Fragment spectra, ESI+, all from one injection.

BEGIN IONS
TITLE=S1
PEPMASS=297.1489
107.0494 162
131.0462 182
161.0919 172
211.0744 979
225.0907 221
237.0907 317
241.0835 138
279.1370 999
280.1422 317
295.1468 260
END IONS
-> The ion is C19H21O3+. This scan alone may not settle the call. Observed at 197 s.
Annotated peaks: 107.0494 = C7H7O+; 211.0744 = C14H11O2+; 225.0907 = C15H13O2+; 237.0907 = C16H13O2+; 279.1370 = C19H19O2+

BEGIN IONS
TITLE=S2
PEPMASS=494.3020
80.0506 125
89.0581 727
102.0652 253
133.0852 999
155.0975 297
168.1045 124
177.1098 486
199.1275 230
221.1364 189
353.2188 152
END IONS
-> Small ions: 133.0852 C6H13O3+, 102.0652 C3H8N3O+. Commonly read as 133.0852 (polyethylene glycol unit), though other structures fit. Observed at 197 s.

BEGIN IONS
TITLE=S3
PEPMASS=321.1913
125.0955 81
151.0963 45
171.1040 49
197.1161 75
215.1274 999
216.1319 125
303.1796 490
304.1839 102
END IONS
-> Tentative composition C15H29O7+. Another ion of the same compound would help confirm this. Observed at 200 s.
Annotated peaks: 125.0955 = C8H13O+; 151.0963 = C6H15O4+; 215.1274 = C11H19O4+; 303.1796 = C15H27O6+

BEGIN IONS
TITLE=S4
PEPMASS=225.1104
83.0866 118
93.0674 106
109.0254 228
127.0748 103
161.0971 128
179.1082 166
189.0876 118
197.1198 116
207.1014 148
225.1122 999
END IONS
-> Losses from the precursor: 2 H2O to 189.0876, C5H8O4 to 93.0674. Small ions: 127.0748 C7H11O2+. Observed at 200 s.

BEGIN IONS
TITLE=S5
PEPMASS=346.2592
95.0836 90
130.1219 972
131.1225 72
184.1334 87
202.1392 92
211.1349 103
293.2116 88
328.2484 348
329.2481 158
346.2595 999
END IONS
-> Losses from the precursor: H2O to 328.2484. Small ions: 130.1219 C7H16NO+. Observed at 201 s.

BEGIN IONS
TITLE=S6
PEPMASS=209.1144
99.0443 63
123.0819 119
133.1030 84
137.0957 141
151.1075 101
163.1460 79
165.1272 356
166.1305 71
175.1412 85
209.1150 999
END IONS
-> Tentative composition C10H18NaO3+. This scan alone may not settle the call. Observed at 202 s.

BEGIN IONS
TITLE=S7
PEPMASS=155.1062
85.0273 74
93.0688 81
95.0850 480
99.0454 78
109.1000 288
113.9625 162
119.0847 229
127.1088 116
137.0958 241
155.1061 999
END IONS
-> Likely formula C9H14O2 ([M+H]+, ion C9H15O2+). Observed at 202 s.
Annotated peaks: 85.0273 = C4H5O2+; 93.0688 = C7H9+; 95.0850 = C7H11+; 109.1000 = C8H13+; 119.0847 = C9H11+; 137.0958 = C9H13O+; 155.1061 = precursor
Structure candidates for C9H14O2 [M+H]+, most likely first: 5-pent-1-enyloxolan-2-one, CCCC=CC1CCC(=O)O1 0.13; 5-(3-methylbut-1-enyl)oxolan-2-one, CC(C)C=CC1CCC(=O)O1 0.04; other 0.83

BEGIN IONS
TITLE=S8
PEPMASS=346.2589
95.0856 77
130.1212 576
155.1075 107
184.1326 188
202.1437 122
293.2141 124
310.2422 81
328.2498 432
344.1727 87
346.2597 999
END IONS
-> Small ions: 95.0856 C7H11+. Observed at 202 s.

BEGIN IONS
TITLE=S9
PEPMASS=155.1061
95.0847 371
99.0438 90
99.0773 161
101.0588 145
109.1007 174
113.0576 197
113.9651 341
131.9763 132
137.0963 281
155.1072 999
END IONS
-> Tentative composition C9H15O2+. This scan alone may not settle the call. Observed at 203 s.

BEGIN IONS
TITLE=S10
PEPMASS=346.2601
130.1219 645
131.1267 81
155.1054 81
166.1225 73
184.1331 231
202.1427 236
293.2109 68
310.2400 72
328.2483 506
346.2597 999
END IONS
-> Losses from the precursor: H2O to 328.2483. Small ions: 130.1219 C7H16NO+. Observed at 203 s.

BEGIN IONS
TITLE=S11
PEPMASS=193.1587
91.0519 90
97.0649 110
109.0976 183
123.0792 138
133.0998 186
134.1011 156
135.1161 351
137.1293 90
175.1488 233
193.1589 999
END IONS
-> The ion is C13H21O+. Observed at 206 s.

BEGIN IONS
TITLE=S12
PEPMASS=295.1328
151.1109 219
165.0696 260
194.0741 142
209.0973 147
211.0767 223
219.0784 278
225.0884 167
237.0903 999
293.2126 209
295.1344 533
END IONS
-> Small ions: 165.0696 C13H9+. Observed at 207 s.

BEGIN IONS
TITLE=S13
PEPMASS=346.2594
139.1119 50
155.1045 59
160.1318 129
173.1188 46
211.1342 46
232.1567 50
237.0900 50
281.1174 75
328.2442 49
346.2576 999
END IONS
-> Tentative composition C18H36NO5+. This scan alone may not settle the call. Observed at 208 s.

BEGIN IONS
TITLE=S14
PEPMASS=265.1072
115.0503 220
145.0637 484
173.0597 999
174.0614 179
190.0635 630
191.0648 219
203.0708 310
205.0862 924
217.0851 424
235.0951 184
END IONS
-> The ion is C14H17O5+. This scan alone may not settle the call. Observed at 209 s.

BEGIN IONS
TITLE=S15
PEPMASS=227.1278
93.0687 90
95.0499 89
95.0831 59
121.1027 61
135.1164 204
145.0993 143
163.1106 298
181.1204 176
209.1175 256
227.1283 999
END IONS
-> Losses from the precursor: H2O to 209.1175, CH2O2 + H2O to 163.1106. Small ions: 135.1164 C10H15+. Observed at 210 s.

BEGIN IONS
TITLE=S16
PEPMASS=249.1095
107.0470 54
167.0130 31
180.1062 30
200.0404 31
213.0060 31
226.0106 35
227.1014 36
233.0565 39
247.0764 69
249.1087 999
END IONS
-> Tentative composition C12H18NaO4+. This scan alone may not settle the call. Observed at 210 s.

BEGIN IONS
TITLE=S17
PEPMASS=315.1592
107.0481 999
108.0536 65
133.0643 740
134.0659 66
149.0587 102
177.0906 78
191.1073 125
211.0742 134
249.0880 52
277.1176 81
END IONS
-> [M+H]+ of C19H22O4; probably Platyphyllonol, O=C(CCc1ccc(O)cc1)CC(O)CCc1ccc(O)cc1 or a near isomer. Likely class: Diarylheptanoids. Observed at 210 s.
Annotated peaks: 107.0481 = C7H7O+; 133.0643 = C9H9O+; 149.0587 = C9H9O2+; 177.0906 = C11H13O2+; 211.0742 = C14H11O2+
Structure candidates for C19H22O4 [M+H]+, most likely first: Platyphyllonol, O=C(CCc1ccc(O)cc1)CC(O)CCc1ccc(O)cc1 0.38; other 0.62

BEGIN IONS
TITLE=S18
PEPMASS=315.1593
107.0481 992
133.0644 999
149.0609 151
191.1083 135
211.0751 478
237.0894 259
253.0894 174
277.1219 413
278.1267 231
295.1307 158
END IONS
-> [M+H]+ of C19H22O4; probably Platyphyllonol, O=C(CCc1ccc(O)cc1)CC(O)CCc1ccc(O)cc1 or a near isomer. Observed at 211 s.
Annotated peaks: 107.0481 = C7H7O+; 133.0644 = C9H9O+; 211.0751 = C14H11O2+; 237.0894 = C16H13O2+
Structure candidates for C19H22O4 [M+H]+, most likely first: Platyphyllonol, O=C(CCc1ccc(O)cc1)CC(O)CCc1ccc(O)cc1 0.37; other 0.63

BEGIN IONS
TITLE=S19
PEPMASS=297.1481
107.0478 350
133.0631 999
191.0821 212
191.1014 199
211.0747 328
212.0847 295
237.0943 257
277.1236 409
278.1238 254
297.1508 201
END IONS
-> Tentative composition C19H21O3+. Observed at 211 s.

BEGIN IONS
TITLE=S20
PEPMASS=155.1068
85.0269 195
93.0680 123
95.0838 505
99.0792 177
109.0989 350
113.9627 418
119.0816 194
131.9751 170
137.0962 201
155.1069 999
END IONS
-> Tentative composition C9H15O2+. This scan alone may not settle the call. Observed at 212 s.

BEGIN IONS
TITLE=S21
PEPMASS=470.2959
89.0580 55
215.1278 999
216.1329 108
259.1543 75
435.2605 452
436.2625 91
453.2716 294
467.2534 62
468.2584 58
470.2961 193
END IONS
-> Likely formula C21H40O10 ([M+NH4]+, ion C21H44NO10+). This scan alone may not settle the call. Observed at 214 s.
Annotated peaks: 215.1278 = C11H19O4+; 470.2961 = precursor
Structure candidates for C21H40O10 [M+NH4]+, most likely first: O=C(O)CCCCCCCC(=O)OCCOCCOCCOCCOCCOCCO (in silico) 0.19; other 0.81

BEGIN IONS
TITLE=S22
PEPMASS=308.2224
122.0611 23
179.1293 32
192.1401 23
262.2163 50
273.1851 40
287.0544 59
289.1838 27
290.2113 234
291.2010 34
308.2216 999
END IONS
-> Likely formula C18H29NO3 ([M+H]+, ion C18H30NO3+). Observed at 216 s.
Annotated peaks: 179.1293 = C11H17NO+•; 262.2163 = C17H28NO+; 290.2113 = C18H28NO2+; 308.2216 = precursor
Structure candidates for C18H29NO3 [M+H]+, most likely first: O=C(O)CC1(CN2CC3(CCCCC3)CC2=O)CCCCC1 0.38; 1-hydroxy-12-(5-hydroxy-6-methylpyridin-2-yl)dodecan-6-one, Cc1nc(CCCCCCC(=O)CCCCCO)ccc1O 0.05; O=C(CC1(C(=O)O)CCC1)N1CCCC1CC1CCCCC1 0.03; other 0.54

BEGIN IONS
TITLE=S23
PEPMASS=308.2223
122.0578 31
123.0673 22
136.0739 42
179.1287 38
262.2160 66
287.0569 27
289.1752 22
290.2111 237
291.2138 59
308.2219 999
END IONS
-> Likely formula C18H29NO3 ([M+H]+, ion C18H30NO3+). This scan alone may not settle the call. Observed at 217 s.
Annotated peaks: 179.1287 = C11H17NO+•; 262.2160 = C17H28NO+; 290.2111 = C18H28NO2+; 308.2219 = precursor
Structure candidates for C18H29NO3 [M+H]+, most likely first: O=C(O)CC1(CN2CC3(CCCCC3)CC2=O)CCCCC1 0.16; other 0.84

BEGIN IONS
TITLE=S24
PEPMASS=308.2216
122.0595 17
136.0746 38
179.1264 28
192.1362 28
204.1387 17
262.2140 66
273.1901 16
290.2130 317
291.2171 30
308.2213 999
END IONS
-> The ion is C18H30NO3+. This scan alone may not settle the call. Observed at 218 s.

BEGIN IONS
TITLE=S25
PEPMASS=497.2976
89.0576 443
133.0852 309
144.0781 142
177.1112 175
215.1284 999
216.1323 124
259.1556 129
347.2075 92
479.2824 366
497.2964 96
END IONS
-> Tentative composition C23H45O11+. This scan alone may not settle the call. Observed at 218 s.

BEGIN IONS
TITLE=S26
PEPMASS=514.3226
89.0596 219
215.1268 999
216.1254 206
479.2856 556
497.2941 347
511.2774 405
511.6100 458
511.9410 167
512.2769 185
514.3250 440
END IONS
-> Losses from the precursor: NH3 to 497.2941. Small ions: 89.0596 C4H9O2+. Commonly read as 89.0596 (polyethylene glycol unit), though other structures fit. Observed at 218 s.

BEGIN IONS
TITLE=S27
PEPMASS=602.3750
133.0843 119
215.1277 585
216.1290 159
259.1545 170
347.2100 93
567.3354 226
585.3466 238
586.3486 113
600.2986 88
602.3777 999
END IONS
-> Losses from the precursor: NH3 to 585.3466, H2O + NH3 to 567.3354. Observed at 223 s.

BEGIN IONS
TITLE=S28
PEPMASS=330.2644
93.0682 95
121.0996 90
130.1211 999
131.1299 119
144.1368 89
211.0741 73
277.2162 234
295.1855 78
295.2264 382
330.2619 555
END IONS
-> Tentative composition C18H36NO4+. Observed at 224 s.
Annotated peaks: 121.0996 = C9H13+; 130.1211 = C7H16NO+; 144.1368 = C8H18NO+; 295.2264 = C18H31O3+; 330.2619 = precursor

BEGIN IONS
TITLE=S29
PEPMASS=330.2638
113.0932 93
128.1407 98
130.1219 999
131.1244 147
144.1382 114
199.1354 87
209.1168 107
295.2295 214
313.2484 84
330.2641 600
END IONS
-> Likely formula C18H35NO4 ([M+H]+, ion C18H36NO4+). Observed at 227 s.
Annotated peaks: 130.1219 = C7H16NO+; 144.1382 = C8H18NO+; 330.2641 = precursor

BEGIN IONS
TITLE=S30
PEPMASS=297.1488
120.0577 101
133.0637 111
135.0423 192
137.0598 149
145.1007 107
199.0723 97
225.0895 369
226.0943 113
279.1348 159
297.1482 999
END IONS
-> Tentatively Cryptotanshinone, CC1COC2=C1C(=O)C(=O)c1c2ccc2c1CCCC2(C)C (C19H20O3, [M+H]+). Observed at 227 s.

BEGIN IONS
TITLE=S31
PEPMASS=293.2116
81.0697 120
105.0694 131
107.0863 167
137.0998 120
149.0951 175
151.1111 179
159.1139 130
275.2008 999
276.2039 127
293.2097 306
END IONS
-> The ion is C18H29O3+. Observed at 228 s.

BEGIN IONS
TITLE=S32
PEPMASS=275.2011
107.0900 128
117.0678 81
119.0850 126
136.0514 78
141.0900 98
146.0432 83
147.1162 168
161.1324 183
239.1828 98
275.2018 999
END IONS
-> Small ions: 161.1324 C12H17+, 147.1162 C11H15+, 119.0850 C9H11+. Observed at 228 s.

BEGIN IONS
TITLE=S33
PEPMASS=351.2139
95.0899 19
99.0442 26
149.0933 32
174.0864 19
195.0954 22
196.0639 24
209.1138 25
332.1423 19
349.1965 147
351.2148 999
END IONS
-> Small ions: 174.0864 C6H12N3O3+, 99.0442 C5H7O2+. Observed at 229 s.

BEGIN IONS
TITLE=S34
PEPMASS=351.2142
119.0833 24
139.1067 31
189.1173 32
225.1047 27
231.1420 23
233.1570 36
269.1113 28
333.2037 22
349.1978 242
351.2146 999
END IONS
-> Tentative composition C18H32NaO5+. Observed at 229 s.
